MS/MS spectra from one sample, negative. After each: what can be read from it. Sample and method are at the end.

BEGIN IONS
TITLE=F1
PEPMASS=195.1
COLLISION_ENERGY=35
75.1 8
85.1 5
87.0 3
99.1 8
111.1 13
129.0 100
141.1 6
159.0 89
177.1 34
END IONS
Best ion formula, uncertain: C6H11O7-. A better scan would help confirm this. It comes off at 5.9 min.

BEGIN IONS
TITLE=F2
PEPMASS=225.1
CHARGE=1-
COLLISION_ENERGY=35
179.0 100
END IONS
Best ion formula, uncertain: C7H13O8-. This ion alone may not settle the call. It comes off at 6.0 min.

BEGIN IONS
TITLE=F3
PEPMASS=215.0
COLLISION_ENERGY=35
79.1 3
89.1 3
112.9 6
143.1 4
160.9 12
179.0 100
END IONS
Best ion formula, uncertain: C6H12ClO6-. A better scan would help confirm this. It comes off at 5.9 min.

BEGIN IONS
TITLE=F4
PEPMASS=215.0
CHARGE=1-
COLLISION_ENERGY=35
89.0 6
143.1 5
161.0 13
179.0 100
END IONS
Best ion formula, uncertain: C6H12ClO6-. A better scan would help confirm this. It comes off at 6.0 min.

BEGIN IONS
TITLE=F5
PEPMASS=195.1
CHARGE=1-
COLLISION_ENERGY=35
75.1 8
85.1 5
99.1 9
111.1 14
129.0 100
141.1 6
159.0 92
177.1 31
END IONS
Tentatively Gluconic acid, O=C(O)C(O)C(O)C(O)C(O)CO or a related isomer (C6H12O7, [M-H]-). A better scan would help confirm this. (p = 0.59). It comes off at 6.0 min.
Chance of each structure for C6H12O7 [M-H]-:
Gluconic acid, O=C(O)C(O)C(O)C(O)C(O)CO, p=0.59
other, p=0.41

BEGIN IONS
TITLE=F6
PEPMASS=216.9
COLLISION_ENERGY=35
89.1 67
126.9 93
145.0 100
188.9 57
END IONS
Reads as inorganic or metal-containing ion. (p = 0.65). It comes off at 5.9 min.

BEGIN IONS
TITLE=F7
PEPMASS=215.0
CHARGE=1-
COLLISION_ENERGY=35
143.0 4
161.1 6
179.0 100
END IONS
Best ion formula, uncertain: C5H12O7P-. (p = 0.58). It comes off at 6.0 min.
Chance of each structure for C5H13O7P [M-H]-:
2-C-Methylerythritol 4-phosphate, CC(O)(CO)C(O)COP(=O)(O)O, p=0.41
other, p=0.59

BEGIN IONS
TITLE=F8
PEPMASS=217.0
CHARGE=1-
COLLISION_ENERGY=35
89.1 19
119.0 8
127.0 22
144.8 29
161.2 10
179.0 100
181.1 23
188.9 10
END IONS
Best ion formula, uncertain: C6H12ClO6-. What was isolated is the M+2 isotope of that ion. It comes off at 6.0 min.

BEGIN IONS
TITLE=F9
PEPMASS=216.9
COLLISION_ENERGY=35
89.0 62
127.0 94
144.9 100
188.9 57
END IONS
Reads as inorganic or metal-containing ion. (p = 0.65). It comes off at 5.8 min.

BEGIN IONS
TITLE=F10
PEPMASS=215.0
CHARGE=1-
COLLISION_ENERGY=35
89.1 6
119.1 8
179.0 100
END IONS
Best ion formula, uncertain: C6H12ClO6-. A better scan would help confirm this. It comes off at 6.0 min.

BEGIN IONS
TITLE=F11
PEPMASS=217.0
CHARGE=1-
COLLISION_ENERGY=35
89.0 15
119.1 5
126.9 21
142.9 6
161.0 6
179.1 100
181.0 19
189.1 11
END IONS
Best ion formula, uncertain: C6H12ClO6-. What was isolated is the M+2 isotope of that ion. It comes off at 6.0 min.

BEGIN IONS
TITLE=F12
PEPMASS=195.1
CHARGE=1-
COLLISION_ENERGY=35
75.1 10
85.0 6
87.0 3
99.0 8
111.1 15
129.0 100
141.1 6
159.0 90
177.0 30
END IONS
Best ion formula, uncertain: C6H11O7-. A better scan would help confirm this. It comes off at 6.0 min.

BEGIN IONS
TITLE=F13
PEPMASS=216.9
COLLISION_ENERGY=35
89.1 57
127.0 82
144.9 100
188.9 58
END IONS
Reads as inorganic or metal-containing ion. (p = 0.65). It comes off at 5.9 min.

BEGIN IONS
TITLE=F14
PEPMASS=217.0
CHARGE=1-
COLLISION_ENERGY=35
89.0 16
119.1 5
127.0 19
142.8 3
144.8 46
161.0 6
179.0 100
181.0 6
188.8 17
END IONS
Best ion formula, uncertain: C6H12ClO6-. What was isolated is the M+2 isotope of that ion. It comes off at 6.0 min.

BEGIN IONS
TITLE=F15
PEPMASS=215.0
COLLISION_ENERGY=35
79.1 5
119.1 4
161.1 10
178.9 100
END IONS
Best ion formula, uncertain: C5H12O7P-. It comes off at 5.9 min.

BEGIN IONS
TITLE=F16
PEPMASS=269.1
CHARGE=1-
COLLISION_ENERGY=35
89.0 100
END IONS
Reads as inorganic or metal-containing ion. (p = 0.65). It comes off at 5.8 min.

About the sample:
Listed for the study as a whole: Jatropha curcas, blank sample
MS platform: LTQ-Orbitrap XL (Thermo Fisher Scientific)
Run details: tissue: fruit; organism: Jatropha curcas; dev stage: stage 4
Dataset: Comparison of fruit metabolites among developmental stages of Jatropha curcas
